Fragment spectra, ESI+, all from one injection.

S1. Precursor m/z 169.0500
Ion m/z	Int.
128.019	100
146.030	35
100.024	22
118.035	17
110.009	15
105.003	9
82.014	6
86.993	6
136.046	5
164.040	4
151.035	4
Best ion formula, uncertain: C8H9O4+. Another ion of the same compound would help confirm this. Some main peaks are unassigned, so the spectrum may be mixed. Retention 33 s.

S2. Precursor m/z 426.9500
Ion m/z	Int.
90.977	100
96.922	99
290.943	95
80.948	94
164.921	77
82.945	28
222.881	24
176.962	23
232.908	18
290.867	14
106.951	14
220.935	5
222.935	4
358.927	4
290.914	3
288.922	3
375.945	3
Likely inorganic or metal-containing ion. Estimated probability 0.80. Retention 35 s.

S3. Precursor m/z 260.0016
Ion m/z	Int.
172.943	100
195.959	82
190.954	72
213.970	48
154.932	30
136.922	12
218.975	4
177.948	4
Likely inorganic or metal-containing ion. Estimated probability 0.80. Retention 43 s.

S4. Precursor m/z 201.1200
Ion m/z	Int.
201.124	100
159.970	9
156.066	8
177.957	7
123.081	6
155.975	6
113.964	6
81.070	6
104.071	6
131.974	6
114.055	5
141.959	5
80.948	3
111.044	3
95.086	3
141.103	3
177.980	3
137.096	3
By mass alone: 104.071 C4H10NO2+. Formula: undetermined. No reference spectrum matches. Retention 58 s.

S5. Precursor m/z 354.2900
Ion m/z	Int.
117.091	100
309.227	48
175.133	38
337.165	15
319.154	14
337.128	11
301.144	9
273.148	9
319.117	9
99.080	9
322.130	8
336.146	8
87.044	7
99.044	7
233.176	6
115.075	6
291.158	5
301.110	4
By mass alone: 117.091 C6H13O2+, 87.044 C4H7O2+. Formula: undetermined. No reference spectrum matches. Retention 327 s.

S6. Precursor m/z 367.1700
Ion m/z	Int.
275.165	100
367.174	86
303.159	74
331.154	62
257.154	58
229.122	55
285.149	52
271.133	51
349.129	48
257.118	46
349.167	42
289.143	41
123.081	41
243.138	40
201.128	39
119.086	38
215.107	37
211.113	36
By mass alone: 119.086 C9H11+. Formula: undetermined. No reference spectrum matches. Retention 344 s.

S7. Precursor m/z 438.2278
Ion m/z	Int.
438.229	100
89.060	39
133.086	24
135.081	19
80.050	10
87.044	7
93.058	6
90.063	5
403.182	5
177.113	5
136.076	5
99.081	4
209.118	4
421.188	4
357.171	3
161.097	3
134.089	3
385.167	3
C26H32NO5+; most likely C26H32NO5 as [M]+. No structure assigned. Likely class: Benzene and substituted derivatives. This scan alone may not settle the call. Estimated probability 0.86. Retention 357 s.
Assigned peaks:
- 80.050: C5H6N+
- 87.044: C4H7O2+
- 93.058: C6H7N+•
- 99.081: C6H11O+
- 135.081: C9H11O+
- 136.076: C8H10NO+
- 161.097: C11H13O+
- 209.118: C12H17O3+
- 357.171: C21H25O5+ (loss of C5H7N)
- 438.229: precursor
Structure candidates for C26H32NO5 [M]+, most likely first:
- CC(C)(c1ccc(OCC(O)CO)cc1)c1ccc(OCC(O)C[n+]2ccccc2)cc1 (in silico): 16%
- not listed: 84%

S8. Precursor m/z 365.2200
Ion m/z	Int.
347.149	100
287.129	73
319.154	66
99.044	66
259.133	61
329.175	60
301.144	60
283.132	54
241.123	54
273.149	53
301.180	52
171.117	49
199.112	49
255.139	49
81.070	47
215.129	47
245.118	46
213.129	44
By mass alone: 171.117 C13H15+, 99.044 C5H7O2+, 81.070 C6H9+. Formula: undetermined. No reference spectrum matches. Retention 363 s.

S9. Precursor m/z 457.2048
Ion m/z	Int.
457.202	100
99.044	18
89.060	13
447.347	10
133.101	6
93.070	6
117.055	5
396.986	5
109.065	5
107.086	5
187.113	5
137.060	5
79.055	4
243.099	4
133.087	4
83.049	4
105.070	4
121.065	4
By mass alone: 133.101 C10H13+, 133.087 C6H13O3+, 117.055 C5H9O3+, 109.065 C7H9O+, 107.086 C8H11+, 105.070 C8H9+, 99.044 C5H7O2+, 93.070 C7H9+, 89.060 C4H9O2+, 83.049 C5H7O+, 79.055 C6H7+. Often a marker: 133.087 (polyethylene glycol unit), 89.060 (polyethylene glycol unit); isomers are possible. Formula: undetermined. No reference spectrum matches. Retention 415 s.

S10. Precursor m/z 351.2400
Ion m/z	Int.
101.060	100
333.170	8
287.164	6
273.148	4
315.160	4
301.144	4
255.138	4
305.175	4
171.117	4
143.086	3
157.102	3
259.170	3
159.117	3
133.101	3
By mass alone: 101.060 C5H9O2+. Ranked ion formulas (unconfirmed): C18H31N4O3+ (78% of fragment height). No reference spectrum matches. Retention 431 s.

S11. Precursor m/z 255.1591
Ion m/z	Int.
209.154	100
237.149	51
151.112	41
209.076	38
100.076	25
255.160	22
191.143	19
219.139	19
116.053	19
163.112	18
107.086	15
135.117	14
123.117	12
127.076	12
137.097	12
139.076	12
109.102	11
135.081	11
C14H23O4+; most likely C14H22O4 as [M+H]+. No structure assigned. Estimated probability 0.88. Retention 436 s.
Assigned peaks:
- 107.086: C8H11+
- 109.102: C8H13+
- 123.117: C9H15+
- 127.076: C7H11O2+
- 135.081: C9H11O+
- 135.117: C10H15+
- 137.097: C9H13O+
- 139.076: C8H11O2+
- 151.112: C10H15O+
- 163.112: C11H15O+ (loss of C3H8O3)
- 191.143: C13H19O+ (loss of CH2O2 + H2O)
- 209.154: C13H21O2+ (loss of CH2O2)
- 219.139: C14H19O2+ (loss of 2 H2O)
- 237.149: C14H21O3+ (loss of H2O)
- 255.160: precursor

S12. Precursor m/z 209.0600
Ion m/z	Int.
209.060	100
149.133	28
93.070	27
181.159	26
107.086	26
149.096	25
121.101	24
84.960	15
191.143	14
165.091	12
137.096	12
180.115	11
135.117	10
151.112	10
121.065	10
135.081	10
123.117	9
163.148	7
Best ion formula, uncertain: C14H9O2+. Retention 450 s.

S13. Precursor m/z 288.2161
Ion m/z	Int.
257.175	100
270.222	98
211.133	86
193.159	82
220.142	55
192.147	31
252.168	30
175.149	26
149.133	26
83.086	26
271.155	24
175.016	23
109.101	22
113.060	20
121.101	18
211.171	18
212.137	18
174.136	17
C15H30NO4+; most likely C15H26O4 as [M+NH4]+. No structure assigned. Estimated probability 0.73. Retention 460 s.
Assigned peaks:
- 83.086: C6H11+
- 109.101: C8H13+
- 113.060: C6H9O2+
- 121.101: C9H13+
- 149.133: C11H17+
- 175.149: C13H19+
- 193.159: C13H21O+ (loss of C2H9NO3)
- 211.133: C12H19O3+ (loss of C3H11NO)
- 211.171: C13H23O2+ (loss of C2H7NO2)
- 257.175: C14H25O4+ (loss of CH5N)

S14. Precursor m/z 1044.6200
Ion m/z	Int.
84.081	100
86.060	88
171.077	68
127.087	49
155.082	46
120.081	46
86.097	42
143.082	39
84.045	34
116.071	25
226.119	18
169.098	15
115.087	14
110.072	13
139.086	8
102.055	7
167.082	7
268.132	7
By mass alone: 171.077 C7H11N2O3+, 155.082 C7H11N2O2+, 143.082 C6H11N2O2+, 120.081 C8H10N+, 116.071 C5H10NO2+, 115.087 C5H11N2O+, 102.055 C4H8NO2+, 86.097 C5H12N+, 86.060 C4H8NO+, 84.081 C5H10N+, 84.045 C4H6NO+. Often a marker: 120.081 (phenylalanine immonium), 86.097 (leucine or isoleucine immonium), 84.081 (lysine or pipecolate immonium); isomers are possible. Formula: undetermined. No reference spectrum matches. Retention 469 s.

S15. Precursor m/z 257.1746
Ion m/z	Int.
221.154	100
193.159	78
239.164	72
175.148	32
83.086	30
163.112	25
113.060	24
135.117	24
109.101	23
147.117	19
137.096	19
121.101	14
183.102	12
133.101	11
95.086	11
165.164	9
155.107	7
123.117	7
C14H25O4+; most likely C14H24O4 as [M+H]+. No structure assigned. Likely class: Fatty Acyls. Estimated probability 0.89. Retention 498 s.
Assigned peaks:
- 83.086: C6H11+
- 95.086: C7H11+
- 109.101: C8H13+
- 113.060: C6H9O2+
- 121.101: C9H13+
- 123.117: C9H15+
- 133.101: C10H13+
- 135.117: C10H15+
- 137.096: C9H13O+
- 147.117: C11H15+
- 155.107: C9H15O2+
- 163.112: C11H15O+ (loss of C3H10O3)
- 165.164: C12H21+ (loss of C2H4O4)
- 175.148: C13H19+ (loss of CH6O4)
- 183.102: C10H15O3+ (loss of C4H10O)
- 193.159: C13H21O+ (loss of CH2O2 + H2O)
- 221.154: C14H21O2+ (loss of 2 H2O)
- 239.164: C14H23O3+ (loss of H2O)

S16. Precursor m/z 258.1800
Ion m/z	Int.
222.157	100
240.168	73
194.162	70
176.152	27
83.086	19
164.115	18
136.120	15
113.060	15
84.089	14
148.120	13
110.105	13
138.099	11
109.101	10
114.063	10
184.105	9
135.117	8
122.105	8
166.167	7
By mass alone: 109.101 C8H13+, 83.086 C6H11+. Formula: undetermined. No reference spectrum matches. Retention 508 s.

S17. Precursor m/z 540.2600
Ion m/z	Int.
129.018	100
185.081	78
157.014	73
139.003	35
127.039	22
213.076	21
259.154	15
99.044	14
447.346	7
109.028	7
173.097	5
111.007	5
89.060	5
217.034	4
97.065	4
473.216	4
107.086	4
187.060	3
Ranked ion formulas (unconfirmed): C30H38NO8+ (96% of fragment height). Under C30H38NO8+: peaks explained: 259.154 C13H23O5+, 217.034 C8H9O7+, 213.076 C10H13O5+, 185.081 C9H13O4+, 173.097 C12H13O+, 157.014 C6H5O5+, 129.018 C5H5O4+, 127.039 C6H7O3+, 111.007 C5H3O3+, 109.028 C6H5O2+, 99.044 C5H7O2+. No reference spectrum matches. Retention 525 s.

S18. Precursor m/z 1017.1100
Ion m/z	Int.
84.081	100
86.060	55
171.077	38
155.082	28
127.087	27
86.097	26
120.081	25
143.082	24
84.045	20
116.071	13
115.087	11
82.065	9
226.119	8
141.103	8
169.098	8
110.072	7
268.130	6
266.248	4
By mass alone: 171.077 C7H11N2O3+, 155.082 C7H11N2O2+, 143.082 C6H11N2O2+, 141.103 C7H13N2O+, 127.087 C6H11N2O+, 120.081 C8H10N+, 116.071 C5H10NO2+, 115.087 C5H11N2O+, 86.097 C5H12N+, 86.060 C4H8NO+, 84.081 C5H10N+, 84.045 C4H6NO+, 82.065 C5H8N+. Often a marker: 120.081 (phenylalanine immonium), 86.097 (leucine or isoleucine immonium), 84.081 (lysine or pipecolate immonium); isomers are possible. Formula: undetermined. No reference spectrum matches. Retention 554 s.

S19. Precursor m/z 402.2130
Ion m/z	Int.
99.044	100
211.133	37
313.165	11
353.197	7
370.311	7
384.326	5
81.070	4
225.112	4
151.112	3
Best ion formula, uncertain: C19H32NO8+. Estimated probability 0.85. Retention 587 s.
Assigned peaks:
- 81.070: C6H9+
- 99.044: C5H7O2+
- 211.133: C12H19O3+
- 313.165: C16H25O6+ (loss of C3H7NO2)

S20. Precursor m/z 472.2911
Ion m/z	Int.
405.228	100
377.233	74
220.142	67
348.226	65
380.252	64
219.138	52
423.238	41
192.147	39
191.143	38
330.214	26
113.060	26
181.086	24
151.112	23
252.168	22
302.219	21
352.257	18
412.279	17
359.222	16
C24H42NO8+; most likely C24H38O8 as [M+NH4]+. No structure assigned. This scan alone may not settle the call. Estimated probability 0.92. Retention 611 s.
Assigned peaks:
- 113.060: C6H9O2+
- 151.112: C10H15O+
- 181.086: C10H13O3+
- 191.143: C13H19O+
- 219.138: C14H19O2+
- 359.222: C22H31O4+
- 377.233: C22H33O5+ (loss of C2H9NO3)
- 405.228: C23H33O6+ (loss of CH9NO2)
- 423.238: C23H35O7+ (loss of CH7NO)

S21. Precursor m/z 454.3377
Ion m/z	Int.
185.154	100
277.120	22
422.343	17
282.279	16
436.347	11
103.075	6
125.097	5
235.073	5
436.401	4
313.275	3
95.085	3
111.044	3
Best ion formula, uncertain: C22H48NO8+. Estimated probability 0.54. Retention 614 s.
Assigned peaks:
- 103.075: C5H11O2+
- 125.097: C8H13O+
- 185.154: C11H21O2+

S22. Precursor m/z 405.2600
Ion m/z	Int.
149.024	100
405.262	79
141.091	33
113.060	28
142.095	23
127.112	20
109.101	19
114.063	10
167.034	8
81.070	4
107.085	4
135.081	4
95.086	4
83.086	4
Best ion formula, uncertain: C22H38NaO5+. Another ion of the same compound would help confirm this. Estimated probability 0.68. Retention 627 s.
Assigned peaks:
- 81.070: C6H9+
- 107.085: C8H11+
- 109.101: C8H13+
- 113.060: C6H9O2+
- 127.112: C8H15O+
- 141.091: C8H13O2+
- 149.024: C8H5O3+
- 167.034: C8H7O4+
- 405.262: precursor

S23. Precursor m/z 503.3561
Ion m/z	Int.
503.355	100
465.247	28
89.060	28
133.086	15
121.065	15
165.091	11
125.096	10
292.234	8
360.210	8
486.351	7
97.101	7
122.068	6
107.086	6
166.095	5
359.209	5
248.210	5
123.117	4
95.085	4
C25H52NaO8+; most likely C25H52O8 as [M+Na]+. No structure assigned. Likely class: Organooxygen compounds. Another ion of the same compound would help confirm this. Estimated probability 0.92. Retention 638 s.
Assigned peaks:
- 89.060: C4H9O2+
- 95.085: C7H11+
- 97.101: C7H13+
- 107.086: C8H11+
- 121.065: C8H9O+
- 123.117: C9H15+
- 125.096: C8H13O+
- 133.086: C6H13O3+
- 165.091: C10H13O2+
- 503.355: precursor

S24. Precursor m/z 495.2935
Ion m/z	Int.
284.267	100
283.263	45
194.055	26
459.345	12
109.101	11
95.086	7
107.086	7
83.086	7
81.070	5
By mass alone: 109.101 C8H13+, 107.086 C8H11+, 95.086 C7H11+, 83.086 C6H11+, 81.070 C6H9+. Formula: undetermined. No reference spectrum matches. Retention 686 s.

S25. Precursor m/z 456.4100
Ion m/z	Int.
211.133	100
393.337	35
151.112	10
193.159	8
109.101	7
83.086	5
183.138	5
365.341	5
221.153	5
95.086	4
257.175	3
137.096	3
By mass alone: 109.101 C8H13+, 83.086 C6H11+. Formula: undetermined. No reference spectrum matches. Retention 703 s.

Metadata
Source given for the study: environmental samples
Mass spectrometer: Q Exactive
Sample: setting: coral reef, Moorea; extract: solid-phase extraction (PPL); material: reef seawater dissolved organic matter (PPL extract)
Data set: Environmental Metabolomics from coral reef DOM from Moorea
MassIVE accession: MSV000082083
